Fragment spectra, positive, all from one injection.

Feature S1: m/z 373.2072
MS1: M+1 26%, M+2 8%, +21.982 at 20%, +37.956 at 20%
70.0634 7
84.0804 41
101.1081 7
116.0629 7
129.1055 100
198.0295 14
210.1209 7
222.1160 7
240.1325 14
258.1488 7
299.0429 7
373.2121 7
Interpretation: The ion is C16H29N4O6+. Some main peaks are unassigned, so the spectrum may be mixed. RT = 6.7 min

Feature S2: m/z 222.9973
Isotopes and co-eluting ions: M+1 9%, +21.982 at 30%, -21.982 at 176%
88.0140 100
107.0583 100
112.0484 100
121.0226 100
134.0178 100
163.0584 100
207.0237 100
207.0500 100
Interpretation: The ion is C4H9NaO7P+. Another ion of the same compound would help confirm this. Some main peaks are unassigned, so the spectrum may be mixed. RT = 6.9 min

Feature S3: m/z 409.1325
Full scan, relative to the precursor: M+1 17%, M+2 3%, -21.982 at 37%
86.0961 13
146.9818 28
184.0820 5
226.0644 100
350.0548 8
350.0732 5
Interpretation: Ion C13H27N2NaO9P+, likely [M+Na]+ of C13H27N2O9P; structure open. Estimated probability 0.83. RT = 6.9 min.
Annotated peaks: m/z 226.0644 C10H13NO3P+ (loss of C3H14NNaO6); m/z 184.0820 C5H14NO6+; m/z 146.9818 C2H5NaO4P+; m/z 86.0961 C5H12N+
Candidates for C13H27N2O9P [M+Na]+, with the chance of each: 0.15 CC(=O)NC1C(OP(=O)([O-])OCC[N+](C)(C)C)OC(CO)C(O)C1O (in silico); 0.85 something else

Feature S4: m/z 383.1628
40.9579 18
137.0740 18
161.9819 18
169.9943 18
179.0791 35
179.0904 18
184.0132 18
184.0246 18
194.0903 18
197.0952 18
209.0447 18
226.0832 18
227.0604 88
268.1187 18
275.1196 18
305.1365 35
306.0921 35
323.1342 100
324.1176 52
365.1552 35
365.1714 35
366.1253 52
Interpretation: Ion C13H24N6NaO6+, likely [M+Na]+ of C13H24N6O6; structure open. Another ion of the same compound would help confirm this. Estimated probability 0.86. The spectrum may be mixed. RT = 6.6 min.
Annotated peaks: m/z 365.1552 C13H22N6NaO5+ (loss of H2O); m/z 324.1176 C12H19N3NaO6+ (loss of CH5N3); m/z 323.1342 C12H20N4NaO5+ (loss of CH4N2O); m/z 305.1365 C13H17N6O3+ (loss of H7NaO3); m/z 275.1196 C9H20N2NaO6+ (loss of C4H4N4); m/z 179.0791 C7H12N2NaO2+

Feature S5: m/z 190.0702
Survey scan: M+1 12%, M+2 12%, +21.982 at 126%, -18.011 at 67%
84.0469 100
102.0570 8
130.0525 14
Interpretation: The ion is C7H12NO5+. This scan alone may not settle the call. Some main peaks are unassigned, so the spectrum may be mixed. RT = 6.6 min

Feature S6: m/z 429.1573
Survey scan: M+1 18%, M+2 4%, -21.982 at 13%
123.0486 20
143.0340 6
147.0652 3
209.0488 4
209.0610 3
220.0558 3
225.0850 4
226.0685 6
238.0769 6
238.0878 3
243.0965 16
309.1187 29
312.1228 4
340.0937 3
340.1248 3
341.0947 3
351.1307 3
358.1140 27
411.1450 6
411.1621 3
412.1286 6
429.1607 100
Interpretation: Tentative composition C15H26N4NaO9+. Another ion of the same compound would help confirm this. Estimated probability 0.73. RT = 6.7 min.
Annotated peaks: m/z 429.1607 C15H26N4NaO9+ precursor; m/z 412.1286 C15H23N3NaO9+ (loss of NH3); m/z 411.1450 C15H24N4NaO8+ (loss of H2O); m/z 351.1307 C15H19N4O6+ (loss of H7NaO3)

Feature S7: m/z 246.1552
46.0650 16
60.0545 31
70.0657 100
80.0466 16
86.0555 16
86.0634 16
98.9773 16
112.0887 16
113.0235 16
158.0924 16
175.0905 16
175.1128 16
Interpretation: Ion C9H20N5O3+, likely [M+H]+ of C9H19N5O3; structure open. This scan alone may not settle the call. Estimated probability 0.92. RT = 6.9 min.
Annotated peaks: m/z 158.0924 C6H12N3O2+ (loss of C3H8N2O); m/z 113.0235 C5H5O3+ (loss of C4H15N5); m/z 70.0657 C4H8N+ (loss of C5H12N4O3); m/z 46.0650 C2H8N+
Candidates for C9H19N5O3 [M+H]+, with the chance of each: 0.38 Arginylalanine, CC(NC(=O)C(N)CCCNC(=N)N)C(=O)O; 0.04 alanylarginine, CC(N)C(=O)NC(CCCN=C(N)N)C(=O)O; 0.58 something else

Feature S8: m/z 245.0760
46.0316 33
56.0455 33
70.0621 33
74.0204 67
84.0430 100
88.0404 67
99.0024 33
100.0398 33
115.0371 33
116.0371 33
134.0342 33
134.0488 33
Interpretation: The ion is C9H13N2O6+. This scan alone may not settle the call. RT = 6.8 min

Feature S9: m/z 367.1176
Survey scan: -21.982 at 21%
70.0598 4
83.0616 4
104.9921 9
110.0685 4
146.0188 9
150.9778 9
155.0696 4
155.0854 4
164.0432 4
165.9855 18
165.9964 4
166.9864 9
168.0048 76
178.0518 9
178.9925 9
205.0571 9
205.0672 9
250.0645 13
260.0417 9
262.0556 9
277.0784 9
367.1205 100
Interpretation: Tentative composition C14H19N6O4S+. Another ion of the same compound would help confirm this. Estimated probability 0.82. RT = 6.6 min.
Annotated peaks: m/z 367.1205 C14H19N6O4S+ precursor; m/z 262.0556 C10H8N5O4+ (loss of C4H11NS); m/z 260.0417 C10H6N5O4+ (loss of C4H13NS); m/z 250.0645 C11H12N3O2S+ (loss of C3H7N3O2); m/z 178.0518 C6H12NO3S+ (loss of C8H7N5O); m/z 165.9964 C7H4NO2S+; m/z 146.0188 C3H4N3O4+; m/z 83.0616 C4H7N2+

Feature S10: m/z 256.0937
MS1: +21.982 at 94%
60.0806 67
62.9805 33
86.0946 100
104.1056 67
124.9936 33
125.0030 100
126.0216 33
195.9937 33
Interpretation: The ion is C8H19NO6P+. This scan alone may not settle the call. Estimated probability 0.94. RT = 6.6 min.
Annotated peaks: m/z 104.1056 C5H14NO+ (loss of C3H5O5P); m/z 60.0806 C3H10N+ (loss of C5H9O6P)
Candidates for C8H18NO6P [M+H]+, with the chance of each: 0.09 C[N+](C)(C)CCOP(=O)([O-])OCC(=O)CO (in silico); 0.03 CC(OP(=O)([O-])OCC[N+](C)(C)C)C(=O)O (in silico); 0.88 something else

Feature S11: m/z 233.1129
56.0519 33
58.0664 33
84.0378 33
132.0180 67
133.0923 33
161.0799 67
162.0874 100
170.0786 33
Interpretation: Ion C9H17N2O5+, likely [M+H]+ of C9H16N2O5; structure open. Likely class: Carboxylic acids and derivatives. This scan alone may not settle the call. Estimated probability 0.81. The spectrum may be mixed. RT = 6.6 min.
Annotated peaks: m/z 161.0799 C7H13O4+ (loss of C2H4N2O); m/z 58.0664 C3H8N+ (loss of C6H9NO5)

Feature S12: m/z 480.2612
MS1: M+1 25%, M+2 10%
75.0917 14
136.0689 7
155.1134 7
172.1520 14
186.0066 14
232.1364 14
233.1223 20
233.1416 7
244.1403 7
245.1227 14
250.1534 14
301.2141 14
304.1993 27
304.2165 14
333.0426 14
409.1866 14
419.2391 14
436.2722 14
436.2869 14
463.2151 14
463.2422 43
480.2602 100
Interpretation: Precursor loses CO2 to 436.2722. Fragments with one fitting formula: 75.0917 C3H11N2+. RT = 6.7 min

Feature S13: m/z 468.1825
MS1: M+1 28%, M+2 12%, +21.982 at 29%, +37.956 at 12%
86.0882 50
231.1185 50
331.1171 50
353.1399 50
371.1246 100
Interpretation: Tentative composition C18H31KN5O7+. Another ion of the same compound would help confirm this. Estimated probability 0.64. RT = 6.9 min

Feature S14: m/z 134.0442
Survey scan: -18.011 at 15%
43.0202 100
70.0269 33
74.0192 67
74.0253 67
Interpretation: The ion is C4H8NO4+. Some main peaks are unassigned, so the spectrum may be mixed. RT = 6.7 min

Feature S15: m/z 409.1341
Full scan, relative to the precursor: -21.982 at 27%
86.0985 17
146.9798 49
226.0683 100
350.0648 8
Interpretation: Ion C13H27N2NaO9P+, likely [M+Na]+ of C13H27N2O9P; structure open. Estimated probability 0.83. RT = 6.8 min.
Annotated peaks: m/z 226.0683 C8H13NNaO5+ (loss of C5H14NO4P)
Candidates for C13H27N2O9P [M+Na]+, with the chance of each: 0.15 CC(=O)NC1C(OP(=O)([O-])OCC[N+](C)(C)C)OC(CO)C(O)C1O (in silico); 0.85 something else

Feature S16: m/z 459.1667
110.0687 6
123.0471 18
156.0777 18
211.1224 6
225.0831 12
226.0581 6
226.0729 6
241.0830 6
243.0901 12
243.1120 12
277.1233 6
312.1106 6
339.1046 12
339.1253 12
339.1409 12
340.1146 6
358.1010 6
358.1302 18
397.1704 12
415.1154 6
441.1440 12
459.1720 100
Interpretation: Tentative composition C16H28N4NaO10+. Another ion of the same compound would help confirm this. Estimated probability 0.53. RT = 6.9 min.
Annotated peaks: m/z 459.1720 C16H28N4NaO10+ precursor; m/z 397.1704 C15H26N4NaO7+ (loss of CH2O3); m/z 340.1146 C14H18N3O7+ (loss of C2H10NNaO3); m/z 211.1224 C14H15N2+; m/z 110.0687 C3H9N3Na+

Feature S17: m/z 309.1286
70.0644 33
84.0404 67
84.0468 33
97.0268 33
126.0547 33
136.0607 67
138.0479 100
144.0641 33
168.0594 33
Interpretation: Tentative composition C11H21N2O8+. This scan alone may not settle the call. The spectrum may be mixed. RT = 6.9 min

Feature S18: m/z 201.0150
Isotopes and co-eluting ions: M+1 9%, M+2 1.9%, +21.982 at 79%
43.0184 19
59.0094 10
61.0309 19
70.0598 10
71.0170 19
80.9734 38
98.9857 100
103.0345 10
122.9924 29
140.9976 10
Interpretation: Ion C4H10O7P+, likely [M+H]+ of C4H9O7P; structure open. RT = 6.8 min

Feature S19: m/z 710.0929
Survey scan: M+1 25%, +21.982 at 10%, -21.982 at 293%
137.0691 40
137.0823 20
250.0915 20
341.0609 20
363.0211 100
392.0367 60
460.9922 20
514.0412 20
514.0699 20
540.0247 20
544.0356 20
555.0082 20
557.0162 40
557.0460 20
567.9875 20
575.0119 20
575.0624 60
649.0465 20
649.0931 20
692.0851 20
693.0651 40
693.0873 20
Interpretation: Precursor loses NH3 to 693.0651, H2O to 692.0851. RT = 6.8 min

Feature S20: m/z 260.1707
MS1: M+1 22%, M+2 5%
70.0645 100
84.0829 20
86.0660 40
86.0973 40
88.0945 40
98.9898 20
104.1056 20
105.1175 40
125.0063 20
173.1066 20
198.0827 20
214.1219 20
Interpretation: Fragments with one fitting formula: 104.1056 C5H14NO+, 86.0973 C5H12N+, 70.0645 C4H8N+. Possible markers: 104.1056 (choline), 86.0973 (leucine or isoleucine immonium), 70.0645 (proline immonium). RT = 6.8 min

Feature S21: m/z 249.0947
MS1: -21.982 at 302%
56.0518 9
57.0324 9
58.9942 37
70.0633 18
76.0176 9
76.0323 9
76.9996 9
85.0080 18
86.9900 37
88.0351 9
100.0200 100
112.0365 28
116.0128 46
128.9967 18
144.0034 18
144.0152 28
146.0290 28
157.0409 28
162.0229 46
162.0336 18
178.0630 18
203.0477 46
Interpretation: The ion is C9H14N4NaO3+. Another ion of the same compound would help confirm this. Some main peaks are unassigned, so the spectrum may be mixed. RT = 6.9 min

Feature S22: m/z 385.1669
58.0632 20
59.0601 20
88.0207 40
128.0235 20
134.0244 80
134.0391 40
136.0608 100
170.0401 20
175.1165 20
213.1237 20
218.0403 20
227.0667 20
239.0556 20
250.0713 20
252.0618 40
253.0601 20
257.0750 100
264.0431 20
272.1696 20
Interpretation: Tentative composition C14H26N4NaO7+. Another ion of the same compound would help confirm this. Estimated probability 0.71. RT = 6.9 min.
Annotated peaks: m/z 250.0713 C12H12NO5+ (loss of C2H14N3NaO2); m/z 239.0556 C11H11O6+ (loss of C3H15N4NaO); m/z 218.0403 C6H8N3O6+ (loss of C8H18NNaO); m/z 136.0608 C4H10NO4+; m/z 134.0244 C7H4NO2+; m/z 59.0601 C2H7N2+

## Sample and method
Source: Homo sapiens
Instrument: ABI Sciex 6600 TripleTOF
Study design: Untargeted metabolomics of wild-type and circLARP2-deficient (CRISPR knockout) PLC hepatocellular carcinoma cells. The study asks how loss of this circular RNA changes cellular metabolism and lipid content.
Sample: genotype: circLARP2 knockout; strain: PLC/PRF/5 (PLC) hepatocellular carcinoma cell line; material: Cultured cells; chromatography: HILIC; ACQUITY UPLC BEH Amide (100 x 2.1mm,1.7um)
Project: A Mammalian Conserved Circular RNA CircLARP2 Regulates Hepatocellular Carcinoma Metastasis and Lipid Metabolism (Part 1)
